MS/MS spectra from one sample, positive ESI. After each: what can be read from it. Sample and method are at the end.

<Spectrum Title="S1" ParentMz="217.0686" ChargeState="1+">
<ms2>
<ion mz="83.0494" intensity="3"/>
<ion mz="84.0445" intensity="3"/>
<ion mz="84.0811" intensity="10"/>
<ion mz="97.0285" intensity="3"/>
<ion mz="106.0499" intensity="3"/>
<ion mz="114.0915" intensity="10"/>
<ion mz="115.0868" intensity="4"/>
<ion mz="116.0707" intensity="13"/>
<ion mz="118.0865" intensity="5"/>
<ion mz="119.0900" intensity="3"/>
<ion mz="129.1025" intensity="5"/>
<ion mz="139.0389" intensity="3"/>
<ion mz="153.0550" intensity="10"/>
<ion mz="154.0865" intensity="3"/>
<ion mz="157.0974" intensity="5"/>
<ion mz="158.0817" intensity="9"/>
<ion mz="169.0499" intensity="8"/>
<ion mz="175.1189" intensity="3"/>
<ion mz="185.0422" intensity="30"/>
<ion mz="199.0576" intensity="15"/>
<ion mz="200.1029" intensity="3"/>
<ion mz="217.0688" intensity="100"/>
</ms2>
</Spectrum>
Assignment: Losses from the precursor: H2O to 199.0576, CH4O to 185.0422. By mass alone: 106.0499 C3H8NO3+, 84.0445 C4H6NO+. Elutes at 0.7 min.

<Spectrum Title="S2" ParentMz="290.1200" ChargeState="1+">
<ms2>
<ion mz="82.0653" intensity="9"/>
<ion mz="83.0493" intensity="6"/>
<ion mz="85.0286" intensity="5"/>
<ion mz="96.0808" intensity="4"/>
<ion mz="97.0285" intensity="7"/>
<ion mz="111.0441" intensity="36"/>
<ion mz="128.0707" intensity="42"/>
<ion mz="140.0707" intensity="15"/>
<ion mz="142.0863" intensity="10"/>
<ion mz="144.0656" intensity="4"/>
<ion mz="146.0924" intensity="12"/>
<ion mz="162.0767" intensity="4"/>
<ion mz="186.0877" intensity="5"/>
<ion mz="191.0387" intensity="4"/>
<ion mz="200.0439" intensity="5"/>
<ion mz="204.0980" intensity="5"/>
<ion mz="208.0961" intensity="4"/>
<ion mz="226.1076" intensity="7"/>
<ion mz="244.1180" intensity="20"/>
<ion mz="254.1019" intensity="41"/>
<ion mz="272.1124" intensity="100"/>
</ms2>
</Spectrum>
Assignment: By mass alone: 83.0493 C5H7O+, 82.0653 C5H8N+. Elutes at 0.6 min.

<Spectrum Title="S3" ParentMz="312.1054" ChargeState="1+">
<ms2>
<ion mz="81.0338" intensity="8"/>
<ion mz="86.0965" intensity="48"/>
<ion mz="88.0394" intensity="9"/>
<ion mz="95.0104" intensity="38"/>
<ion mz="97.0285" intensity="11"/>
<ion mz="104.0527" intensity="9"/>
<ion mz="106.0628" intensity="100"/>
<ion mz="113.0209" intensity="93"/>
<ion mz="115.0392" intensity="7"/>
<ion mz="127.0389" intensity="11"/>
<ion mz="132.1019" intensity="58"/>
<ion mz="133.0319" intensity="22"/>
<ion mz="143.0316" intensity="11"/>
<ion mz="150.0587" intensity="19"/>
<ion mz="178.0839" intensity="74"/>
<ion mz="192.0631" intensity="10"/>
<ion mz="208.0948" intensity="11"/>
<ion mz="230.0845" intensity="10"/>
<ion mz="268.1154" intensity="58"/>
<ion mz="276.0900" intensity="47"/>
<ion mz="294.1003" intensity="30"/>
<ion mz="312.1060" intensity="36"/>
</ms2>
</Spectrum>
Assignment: Tentative composition C12H19NNaO7+. Another ion of the same compound would help confirm this. Elutes at 0.6 min.
Annotated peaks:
  312.1060 = precursor
  268.1154 = C11H19NNaO5+ (loss of CO2)
  208.0948 = C9H15NNaO3+ (loss of C3H4O4)
  192.0631 = C8H11NNaO3+ (loss of C4H8O4)
  178.0839 = C8H13NNaO2+ (loss of C4H6O5)
  143.0316 = C4H8NaO4+ (loss of C8H11NO3)
  132.1019 = C6H14NO2+ (loss of C6H5NaO5)
  127.0389 = C6H7O3+ (loss of C6H12NNaO4)
  115.0392 = C5H7O3+ (loss of C7H12NNaO4)
  113.0209 = C3H6NaO3+ (loss of C9H13NO4)
  106.0628 = C5H9NNa+
  97.0285 = C5H5O2+
  95.0104 = C3H4NaO2+
  88.0394 = C3H6NO2+
  86.0965 = C5H12N+
  81.0338 = C5H5O+

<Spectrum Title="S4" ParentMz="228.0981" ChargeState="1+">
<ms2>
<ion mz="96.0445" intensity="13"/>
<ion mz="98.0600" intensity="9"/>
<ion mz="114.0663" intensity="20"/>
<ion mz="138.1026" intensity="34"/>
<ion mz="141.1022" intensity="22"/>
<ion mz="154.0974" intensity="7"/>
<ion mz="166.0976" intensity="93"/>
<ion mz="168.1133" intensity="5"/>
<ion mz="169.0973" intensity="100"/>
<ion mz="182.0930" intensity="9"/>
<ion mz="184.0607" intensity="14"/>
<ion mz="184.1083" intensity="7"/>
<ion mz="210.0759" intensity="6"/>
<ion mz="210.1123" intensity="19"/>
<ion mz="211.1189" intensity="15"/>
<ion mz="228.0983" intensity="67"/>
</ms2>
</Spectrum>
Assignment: C9H14N3O4+; most likely C9H13N3O4 as [M+H]+. No structure assigned. Elutes at 0.6 min.
Annotated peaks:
  228.0983 = precursor
  184.1083 = C8H14N3O2+ (loss of CO2)
  184.0607 = C8H10NO4+ (loss of CH4N2)
  182.0930 = C8H12N3O2+ (loss of CH2O2)
  169.0973 = C8H13N2O2+ (loss of CHNO2)
  166.0976 = C8H12N3O+ (loss of CH2O3)
  154.0974 = C7H12N3O+ (loss of C2H2O3)
  141.1022 = C7H13N2O+ (loss of C2HNO3)
  138.1026 = C7H12N3+ (loss of C2H2O4)
  114.0663 = C4H8N3O+ (loss of C5H6O3)
  98.0600 = C5H8NO+ (loss of C4H6N2O3)
  96.0445 = C5H6NO+ (loss of C4H8N2O3)

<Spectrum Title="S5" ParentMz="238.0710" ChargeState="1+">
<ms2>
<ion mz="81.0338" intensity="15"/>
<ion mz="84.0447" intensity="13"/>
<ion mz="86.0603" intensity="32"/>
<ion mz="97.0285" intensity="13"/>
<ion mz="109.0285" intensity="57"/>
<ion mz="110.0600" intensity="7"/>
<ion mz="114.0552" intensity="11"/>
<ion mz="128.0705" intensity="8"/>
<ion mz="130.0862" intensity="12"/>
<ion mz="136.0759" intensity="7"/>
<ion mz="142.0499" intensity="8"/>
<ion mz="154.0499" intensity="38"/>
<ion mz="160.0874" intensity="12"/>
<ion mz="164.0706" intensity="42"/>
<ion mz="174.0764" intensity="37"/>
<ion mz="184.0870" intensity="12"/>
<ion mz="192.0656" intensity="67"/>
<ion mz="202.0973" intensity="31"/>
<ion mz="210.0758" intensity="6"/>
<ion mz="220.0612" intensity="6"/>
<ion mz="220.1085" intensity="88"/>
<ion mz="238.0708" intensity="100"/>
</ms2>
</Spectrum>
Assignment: Composition C11H12NO5+; not identified further. Elutes at 0.7 min.
Annotated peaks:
  238.0708 = precursor
  220.0612 = C11H10NO4+ (loss of H2O)
  210.0758 = C10H12NO4+ (loss of CO)
  192.0656 = C10H10NO3+ (loss of CH2O2)
  164.0706 = C9H10NO2+ (loss of C2H2O3)
  154.0499 = C7H8NO3+ (loss of C4H4O2)
  142.0499 = C6H8NO3+ (loss of C5H4O2)
  136.0759 = C8H10NO+ (loss of C3H2O4)
  114.0552 = C5H8NO2+ (loss of C6H4O3)
  110.0600 = C6H8NO+ (loss of C5H4O4)
  109.0285 = C6H5O2+ (loss of C5H7NO3)
  97.0285 = C5H5O2+ (loss of C6H7NO3)
  86.0603 = C4H8NO+ (loss of C7H4O4)
  84.0447 = C4H6NO+ (loss of C7H6O4)
  81.0338 = C5H5O+ (loss of C6H7NO4)

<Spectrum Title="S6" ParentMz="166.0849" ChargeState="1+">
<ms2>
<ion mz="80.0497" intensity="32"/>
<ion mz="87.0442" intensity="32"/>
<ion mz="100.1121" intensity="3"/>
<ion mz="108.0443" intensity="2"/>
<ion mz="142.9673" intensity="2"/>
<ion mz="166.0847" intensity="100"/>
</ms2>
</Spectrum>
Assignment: By mass alone: 100.1121 C6H14N+, 87.0442 C4H7O2+, 80.0497 C5H6N+. Elutes at 0.6 min.

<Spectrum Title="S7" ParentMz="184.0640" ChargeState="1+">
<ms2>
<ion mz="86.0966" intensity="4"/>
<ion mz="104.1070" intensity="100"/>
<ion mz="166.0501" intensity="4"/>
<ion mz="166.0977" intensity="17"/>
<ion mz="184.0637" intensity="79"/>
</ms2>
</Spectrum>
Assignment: Likely choline sulfate, C[N+](C)(C)CCOS(=O)(=O)[O-] (C5H13NO4S, [M+H]+). Another ion of the same compound would help confirm this. Elutes at 0.6 min.
Annotated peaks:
  184.0637 = precursor
  104.1070 = C5H14NO+ choline
  86.0966 = C5H12N+ (loss of H2O4S)

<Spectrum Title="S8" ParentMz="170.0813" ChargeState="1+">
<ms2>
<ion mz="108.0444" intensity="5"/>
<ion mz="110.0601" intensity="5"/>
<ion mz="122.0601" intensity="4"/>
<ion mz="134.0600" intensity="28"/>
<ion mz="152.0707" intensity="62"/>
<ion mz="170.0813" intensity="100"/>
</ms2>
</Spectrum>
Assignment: Likely pyridoxine, Cc1ncc(CO)c(CO)c1O (C8H11NO3, [M+H]+). Elutes at 0.6 min.
Annotated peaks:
  170.0813 = precursor
  152.0707 = C8H10NO2+ (loss of H2O)
  134.0600 = C8H8NO+ (loss of 2 H2O)
  122.0601 = C7H8NO+ (loss of CH4O2)
  110.0601 = C6H8NO+ (loss of C2H4O2)
  108.0444 = C6H6NO+ (loss of C2H6O2)
Structure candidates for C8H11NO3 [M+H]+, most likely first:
  pyridoxine, Cc1ncc(CO)c(CO)c1O (0.79)
  something else (0.21)

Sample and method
Species: Fusarium culmorum
Acquired on: Q-Exactive
Preparation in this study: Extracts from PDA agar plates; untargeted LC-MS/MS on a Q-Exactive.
Study design: Interaction between the fungus Fusarium culmorum and the bacterium Serratia plymuthica grown on PDA agar plates. Extracts from the interaction zone are compared with the monocultures and the medium alone using untargeted metabolomics.
Medium: PDA agar
Treatment: monoculture
Title: Fusarium - Serratia Interaction
